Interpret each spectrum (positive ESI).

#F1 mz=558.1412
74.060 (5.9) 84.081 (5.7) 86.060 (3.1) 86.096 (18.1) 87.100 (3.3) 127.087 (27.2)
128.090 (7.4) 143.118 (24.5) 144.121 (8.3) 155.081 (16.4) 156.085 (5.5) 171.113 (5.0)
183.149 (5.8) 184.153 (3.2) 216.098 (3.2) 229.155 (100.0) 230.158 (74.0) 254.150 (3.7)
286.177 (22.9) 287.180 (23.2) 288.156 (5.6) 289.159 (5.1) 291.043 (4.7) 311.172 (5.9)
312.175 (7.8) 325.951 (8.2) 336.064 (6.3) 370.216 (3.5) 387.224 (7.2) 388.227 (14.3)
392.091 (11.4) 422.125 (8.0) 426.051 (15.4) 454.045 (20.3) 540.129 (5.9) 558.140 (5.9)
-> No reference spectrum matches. No confident formula. By mass alone: 171.113 C8H15N2O2+, 155.081 C7H11N2O2+, 143.118 C7H15N2O+, 127.087 C6H11N2O+, 86.096 C5H12N+, 84.081 C5H10N+, 74.060 C3H8NO+. Retention time: 3.9 min.

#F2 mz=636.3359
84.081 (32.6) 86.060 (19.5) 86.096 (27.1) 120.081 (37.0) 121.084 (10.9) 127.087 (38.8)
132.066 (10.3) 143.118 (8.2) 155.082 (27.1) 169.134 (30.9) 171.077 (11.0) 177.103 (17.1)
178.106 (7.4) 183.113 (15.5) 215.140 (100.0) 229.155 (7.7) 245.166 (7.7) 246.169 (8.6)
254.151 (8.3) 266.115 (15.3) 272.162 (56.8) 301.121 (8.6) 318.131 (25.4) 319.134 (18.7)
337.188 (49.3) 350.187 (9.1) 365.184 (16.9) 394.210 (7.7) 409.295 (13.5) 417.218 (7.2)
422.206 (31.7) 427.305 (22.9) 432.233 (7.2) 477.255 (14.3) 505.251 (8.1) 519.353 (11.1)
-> C29H46N7O9+; most likely C29H45N7O9 as [M+H]+. No structure assigned. Class: Polypeptides. (p = 0.89). Retention time: 3.9 min.
Assigned peaks: 84.081: C5H10N+; 86.060: C4H8NO+; 86.096: C5H12N+; 120.081: C8H10N+; 127.087: C6H11N2O+; 132.066: C5H10NO3+; 143.118: C7H15N2O+; 155.082: C7H11N2O2+; 169.134: C9H17N2O+; 171.077: C7H11N2O3+; 177.103: C10H13N2O+; 183.113: C9H15N2O2+; 215.140: C10H19N2O3+; 229.155: C11H21N2O3+; 245.166: C15H21N2O+; 254.151: C12H20N3O3+; 266.115: C13H12N7+; 272.162: C13H18N7+; 301.121: C17H13N6+; 318.131: C13H16N7O3+; 319.134: C21H19O3+; 350.187: C21H24N3O2+; 417.218: C26H29N2O3+; 422.206: C21H30N2O7+•; 427.305: C24H43O6+; 432.233: C19H34N3O8+; 477.255: C20H37N4O9+; 519.353: C26H45N7O4+•
Candidates for C29H45N7O9 [M+H]+, with the chance of each: CC(C)C(NC(=O)C1CCCN1C(=O)CNC(=O)C(NC(=O)C1CCCN1C(=O)CNC(=O)C1CCC(=O)N1)C(C)C)C(=O)O (in silico) (15%); none of these (85%)

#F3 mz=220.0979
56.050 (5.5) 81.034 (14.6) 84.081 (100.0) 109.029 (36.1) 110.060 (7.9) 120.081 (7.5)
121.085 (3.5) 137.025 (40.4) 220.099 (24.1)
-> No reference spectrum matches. No confident formula. By mass alone: 120.081 C8H10N+, 110.060 C6H8NO+, 84.081 C5H10N+, 81.034 C5H5O+, 56.050 C3H6N+. Retention time: 4.0 min.

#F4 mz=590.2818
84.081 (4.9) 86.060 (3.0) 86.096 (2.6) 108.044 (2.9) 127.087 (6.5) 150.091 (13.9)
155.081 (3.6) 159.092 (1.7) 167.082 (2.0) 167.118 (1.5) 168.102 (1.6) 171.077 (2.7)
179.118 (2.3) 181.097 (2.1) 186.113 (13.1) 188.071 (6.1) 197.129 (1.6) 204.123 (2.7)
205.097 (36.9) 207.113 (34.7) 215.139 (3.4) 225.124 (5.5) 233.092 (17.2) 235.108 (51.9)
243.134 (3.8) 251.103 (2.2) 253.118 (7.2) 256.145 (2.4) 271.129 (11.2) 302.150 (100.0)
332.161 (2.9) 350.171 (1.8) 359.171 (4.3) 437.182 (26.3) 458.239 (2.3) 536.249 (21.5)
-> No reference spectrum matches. No confident formula. Mass differences fit 3 H2O to 536.249. By mass alone: 150.091 C9H12NO+, 127.087 C6H11N2O+. Retention time: 4.1 min.

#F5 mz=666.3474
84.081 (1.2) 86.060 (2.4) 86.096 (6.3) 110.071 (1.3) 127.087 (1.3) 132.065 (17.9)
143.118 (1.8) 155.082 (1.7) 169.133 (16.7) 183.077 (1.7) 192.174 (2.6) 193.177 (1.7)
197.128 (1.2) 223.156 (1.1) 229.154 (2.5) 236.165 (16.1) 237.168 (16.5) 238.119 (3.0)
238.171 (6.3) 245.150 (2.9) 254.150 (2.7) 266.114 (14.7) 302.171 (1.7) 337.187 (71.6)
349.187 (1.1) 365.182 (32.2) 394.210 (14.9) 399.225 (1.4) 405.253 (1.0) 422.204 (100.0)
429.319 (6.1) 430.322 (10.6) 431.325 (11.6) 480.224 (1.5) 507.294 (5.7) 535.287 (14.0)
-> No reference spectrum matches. No confident formula. By mass alone: 169.133 C9H17N2O+, 132.065 C5H10NO3+, 86.096 C5H12N+. Retention time: 4.1 min.

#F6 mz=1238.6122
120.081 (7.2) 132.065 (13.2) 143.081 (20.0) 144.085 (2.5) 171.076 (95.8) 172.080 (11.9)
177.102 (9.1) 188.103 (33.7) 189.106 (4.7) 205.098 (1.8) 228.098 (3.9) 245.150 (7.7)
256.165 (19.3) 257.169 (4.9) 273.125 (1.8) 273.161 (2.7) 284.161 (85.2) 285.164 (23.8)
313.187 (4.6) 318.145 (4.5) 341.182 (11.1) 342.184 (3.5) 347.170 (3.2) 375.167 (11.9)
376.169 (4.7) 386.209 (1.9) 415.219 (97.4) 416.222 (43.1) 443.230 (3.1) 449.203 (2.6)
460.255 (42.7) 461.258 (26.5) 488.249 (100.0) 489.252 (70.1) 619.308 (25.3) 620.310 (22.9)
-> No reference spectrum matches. No confident formula. By mass alone: 171.076 C7H11N2O3+, 143.081 C6H11N2O2+, 132.065 C5H10NO3+, 120.081 C8H10N+. Retention time: 4.1 min.

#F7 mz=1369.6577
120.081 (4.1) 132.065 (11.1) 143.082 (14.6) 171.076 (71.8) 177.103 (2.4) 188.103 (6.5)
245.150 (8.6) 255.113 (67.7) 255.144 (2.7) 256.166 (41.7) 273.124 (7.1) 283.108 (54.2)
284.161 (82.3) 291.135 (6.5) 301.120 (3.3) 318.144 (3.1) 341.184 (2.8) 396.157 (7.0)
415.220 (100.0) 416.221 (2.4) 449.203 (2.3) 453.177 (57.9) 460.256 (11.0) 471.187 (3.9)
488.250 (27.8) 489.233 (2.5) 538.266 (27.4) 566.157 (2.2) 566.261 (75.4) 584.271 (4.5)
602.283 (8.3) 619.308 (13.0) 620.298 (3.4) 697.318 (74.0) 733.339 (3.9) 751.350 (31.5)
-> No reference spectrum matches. No confident formula. By mass alone: 171.076 C7H11N2O3+, 143.082 C6H11N2O2+, 132.065 C5H10NO3+. Retention time: 4.1 min.

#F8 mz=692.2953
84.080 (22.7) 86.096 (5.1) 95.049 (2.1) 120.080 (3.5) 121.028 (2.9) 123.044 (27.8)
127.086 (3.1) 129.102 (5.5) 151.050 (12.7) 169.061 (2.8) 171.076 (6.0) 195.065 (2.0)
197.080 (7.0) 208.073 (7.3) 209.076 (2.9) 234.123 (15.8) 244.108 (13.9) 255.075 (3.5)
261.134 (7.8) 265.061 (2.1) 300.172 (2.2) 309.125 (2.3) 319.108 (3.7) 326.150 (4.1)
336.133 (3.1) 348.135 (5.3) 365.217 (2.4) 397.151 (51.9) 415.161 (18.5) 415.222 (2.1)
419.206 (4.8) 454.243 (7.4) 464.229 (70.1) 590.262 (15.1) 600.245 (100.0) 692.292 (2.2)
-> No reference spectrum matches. No confident formula. By mass alone: 171.076 C7H11N2O3+, 86.096 C5H12N+, 84.080 C5H10N+. Retention time: 4.1 min.

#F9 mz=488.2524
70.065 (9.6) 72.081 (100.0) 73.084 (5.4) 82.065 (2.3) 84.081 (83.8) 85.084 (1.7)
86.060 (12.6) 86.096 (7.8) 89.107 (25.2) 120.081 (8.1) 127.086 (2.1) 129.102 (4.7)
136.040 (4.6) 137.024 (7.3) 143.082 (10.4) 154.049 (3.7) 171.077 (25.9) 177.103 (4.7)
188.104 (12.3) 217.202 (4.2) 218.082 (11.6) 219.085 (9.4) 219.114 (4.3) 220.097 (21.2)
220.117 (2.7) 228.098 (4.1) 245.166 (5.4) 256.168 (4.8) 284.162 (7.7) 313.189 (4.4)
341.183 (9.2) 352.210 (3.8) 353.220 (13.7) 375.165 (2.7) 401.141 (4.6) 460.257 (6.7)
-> C24H34N5O6+; most likely C24H33N5O6 as [M+H]+. No structure assigned. This scan alone may not settle the call. (p = 0.78). Retention time: 4.1 min.
Assigned peaks: 70.065: C4H8N+; 72.081: C4H10N+; 84.081: C5H10N+; 86.060: C4H8NO+; 86.096: C5H12N+; 89.107: C4H13N2+; 120.081: C8H10N+; 129.102: C6H13N2O+; 136.040: C7H6NO2+; 137.024: C7H5O3+; 143.082: C6H11N2O2+; 171.077: C7H11N2O3+; 177.103: C10H13N2O+; 217.202: C10H25N4O+; 218.082: C12H12NO3+; 219.114: C12H15N2O2+; 220.097: C12H14NO3+; 228.098: C9H14N3O4+; 341.183: C15H25N4O5+; 353.220: C17H29N4O4+; 460.257: C23H34N5O5+ loss of CO
Candidates for C24H33N5O6 [M+H]+, with the chance of each: CC(C)CC1NC(=O)CNC(=O)C2CC(O)CN2C(=O)C(Cc2ccccc2)NC(=O)CNC1=O (in silico) (6%); CCC(C)C1NC(=O)CNC(=O)C2CC(O)CN2C(=O)C(Cc2ccccc2)NC(=O)CNC1=O (in silico) (5%); none of these (89%)

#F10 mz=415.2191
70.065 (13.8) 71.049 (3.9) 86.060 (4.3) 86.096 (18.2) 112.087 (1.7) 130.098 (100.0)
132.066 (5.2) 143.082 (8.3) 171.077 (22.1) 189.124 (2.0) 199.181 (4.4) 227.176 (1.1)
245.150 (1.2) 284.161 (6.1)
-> Ion formula probably C18H31N4O7+. May be an in-source fragment. (p = 0.69). Retention time: 4.2 min.
Assigned peaks: 70.065: C4H8N+; 86.060: C4H8NO+; 86.096: C5H12N+; 130.098: C5H12N3O+; 132.066: C5H10NO3+; 143.082: C6H11N2O2+; 171.077: C7H11N2O3+; 199.181: C11H23N2O+; 284.161: C13H22N3O4+

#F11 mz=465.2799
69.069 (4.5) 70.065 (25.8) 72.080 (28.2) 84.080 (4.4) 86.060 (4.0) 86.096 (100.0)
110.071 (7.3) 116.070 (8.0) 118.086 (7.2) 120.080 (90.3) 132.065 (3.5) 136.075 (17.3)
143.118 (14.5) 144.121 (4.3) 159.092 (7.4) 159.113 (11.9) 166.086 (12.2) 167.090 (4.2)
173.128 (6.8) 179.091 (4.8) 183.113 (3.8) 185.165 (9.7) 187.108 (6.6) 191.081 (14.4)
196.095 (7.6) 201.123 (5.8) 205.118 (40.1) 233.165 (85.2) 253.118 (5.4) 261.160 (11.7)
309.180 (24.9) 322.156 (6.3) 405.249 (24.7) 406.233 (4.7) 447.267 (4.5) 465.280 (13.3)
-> C20H38N6NaO5+; most likely C20H38N6O5 as [M+Na]+. No structure assigned. Another ion of the same compound would help confirm this. (p = 0.89). Retention time: 4.2 min.
Assigned peaks: 69.069: C5H9+; 70.065: C4H8N+; 72.080: C4H10N+; 84.080: C5H10N+; 86.096: C5H12N+; 110.071: C5H8N3+; 116.070: C5H10NO2+; 118.086: C5H12NO2+; 120.080: C8H10N+; 136.075: C8H10NO+; 143.118: C7H15N2O+; 159.092: C10H11N2+; 159.113: C7H15N2O2+; 166.086: C9H12NO2+; 173.128: C8H17N2O2+; 185.165: C10H21N2O+; 187.108: C8H15N2O3+; 191.081: C10H11N2O2+; 196.095: C8H15NNaO3+; 201.123: C9H17N2O3+; 205.118: C8H17N2O4+; 233.165: C14H21N2O+; 261.160: C15H21N2O2+; 405.249: C19H34N4NaO4+ loss of CH4N2O; 465.280: C20H38N6NaO5+ (precursor)

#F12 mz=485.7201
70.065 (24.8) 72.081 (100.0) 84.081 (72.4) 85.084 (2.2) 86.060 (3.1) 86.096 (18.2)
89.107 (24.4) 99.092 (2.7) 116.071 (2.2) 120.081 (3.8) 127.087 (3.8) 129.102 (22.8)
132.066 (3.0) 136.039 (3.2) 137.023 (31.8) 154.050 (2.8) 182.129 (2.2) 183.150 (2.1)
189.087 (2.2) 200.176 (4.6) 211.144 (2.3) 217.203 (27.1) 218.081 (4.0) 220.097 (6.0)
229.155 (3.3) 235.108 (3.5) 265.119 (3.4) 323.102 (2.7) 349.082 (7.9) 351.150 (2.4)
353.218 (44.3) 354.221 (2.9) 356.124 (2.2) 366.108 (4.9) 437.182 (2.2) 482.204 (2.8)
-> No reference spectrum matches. No confident formula. By mass alone: 129.102 C6H13N2O+, 89.107 C4H13N2+, 86.096 C5H12N+, 84.081 C5H10N+, 72.081 C4H10N+, 70.065 C4H8N+. Retention time: 4.2 min.

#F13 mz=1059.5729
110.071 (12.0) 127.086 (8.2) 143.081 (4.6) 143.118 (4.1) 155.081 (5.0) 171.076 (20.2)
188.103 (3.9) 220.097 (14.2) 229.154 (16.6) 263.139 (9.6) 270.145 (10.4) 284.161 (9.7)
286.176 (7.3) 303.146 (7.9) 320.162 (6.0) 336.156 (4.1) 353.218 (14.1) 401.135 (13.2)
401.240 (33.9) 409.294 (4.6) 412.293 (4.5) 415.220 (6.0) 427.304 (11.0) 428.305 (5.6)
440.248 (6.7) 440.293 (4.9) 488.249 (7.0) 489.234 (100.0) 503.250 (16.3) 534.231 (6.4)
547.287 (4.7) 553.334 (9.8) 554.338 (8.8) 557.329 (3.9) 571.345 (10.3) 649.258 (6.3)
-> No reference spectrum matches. No confident formula. By mass alone: 171.076 C7H11N2O3+, 110.071 C5H8N3+. Retention time: 4.2 min.

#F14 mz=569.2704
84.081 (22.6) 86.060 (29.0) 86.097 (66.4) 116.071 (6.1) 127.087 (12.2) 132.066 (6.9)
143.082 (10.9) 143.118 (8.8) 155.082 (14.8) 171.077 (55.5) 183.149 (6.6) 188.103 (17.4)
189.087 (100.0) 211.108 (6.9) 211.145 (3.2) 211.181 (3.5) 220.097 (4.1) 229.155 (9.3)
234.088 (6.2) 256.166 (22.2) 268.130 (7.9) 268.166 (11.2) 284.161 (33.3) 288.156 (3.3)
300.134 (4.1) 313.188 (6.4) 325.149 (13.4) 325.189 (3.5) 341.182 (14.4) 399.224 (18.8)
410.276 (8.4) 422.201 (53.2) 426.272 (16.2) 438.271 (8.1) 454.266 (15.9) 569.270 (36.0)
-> C26H38N6NaO7+; most likely C26H38N6O7 as [M+Na]+. No structure assigned. This scan alone may not settle the call. (p = 0.92). Retention time: 4.2 min.
Assigned peaks: 84.081: C5H10N+; 86.060: C4H8NO+; 86.097: C5H12N+; 116.071: C5H10NO2+; 127.087: C6H11N2O+; 132.066: C5H10NO3+; 143.082: C6H11N2O2+; 143.118: C7H15N2O+; 155.082: C7H11N2O2+; 171.077: C7H11N2O3+; 183.149: C10H19N2O+; 188.103: C7H14N3O3+; 189.087: C7H13N2O4+; 211.108: C10H15N2O3+; 220.097: C12H14NO3+; 229.155: C11H21N2O3+; 234.088: C11H12N3O3+; 256.166: C12H22N3O3+; 300.134: C16H18N3O3+; 325.149: C12H22N4NaO5+; 341.182: C15H25N4O5+; 422.201: C17H29N5NaO6+; 454.266: C21H36N5O6+; 569.270: C26H38N6NaO7+ (precursor)
Candidates for C26H38N6O7 [M+Na]+, with the chance of each: CC(C)C(NC(=O)C(N)CCC(N)=O)C(=O)NCC(=O)N1CCCC1C(=O)NC(Cc1ccccc1)C(=O)O (in silico) (16%); none of these (84%)

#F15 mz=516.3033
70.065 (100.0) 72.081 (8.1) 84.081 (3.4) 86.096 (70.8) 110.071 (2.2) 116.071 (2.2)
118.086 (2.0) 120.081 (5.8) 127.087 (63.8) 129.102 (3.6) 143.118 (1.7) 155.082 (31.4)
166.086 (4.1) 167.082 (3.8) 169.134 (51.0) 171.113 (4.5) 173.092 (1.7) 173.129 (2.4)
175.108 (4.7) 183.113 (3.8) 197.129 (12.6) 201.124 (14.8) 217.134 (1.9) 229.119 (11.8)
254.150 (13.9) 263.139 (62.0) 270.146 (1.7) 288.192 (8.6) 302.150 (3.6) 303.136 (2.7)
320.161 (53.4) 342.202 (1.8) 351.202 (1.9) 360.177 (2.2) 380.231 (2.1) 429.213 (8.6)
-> Ion formula probably C23H42N5O8+. (p = 0.59). Retention time: 4.2 min.
Assigned peaks: 70.065: C4H8N+; 72.081: C4H10N+; 86.096: C5H12N+; 120.081: C8H10N+; 127.087: C6H11N2O+; 155.082: C7H11N2O2+; 166.086: C9H12NO2+; 169.134: C9H17N2O+; 171.113: C8H15N2O2+; 175.108: C7H15N2O3+; 197.129: C10H17N2O2+; 201.124: C9H17N2O3+; 229.119: C10H17N2O4+; 254.150: C12H20N3O3+; 263.139: C14H19N2O3+; 288.192: C13H26N3O4+; 320.161: C18H24O5+•

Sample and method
Source: Burkholderia
Instrument: Orbitrap ID-X
Preparation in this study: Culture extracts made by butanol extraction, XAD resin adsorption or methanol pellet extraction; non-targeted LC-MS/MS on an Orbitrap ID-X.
Sample metadata: medium: 2S4G; extract: butanol; method: Orbitrap ID-X LC-MS/MS
Dataset: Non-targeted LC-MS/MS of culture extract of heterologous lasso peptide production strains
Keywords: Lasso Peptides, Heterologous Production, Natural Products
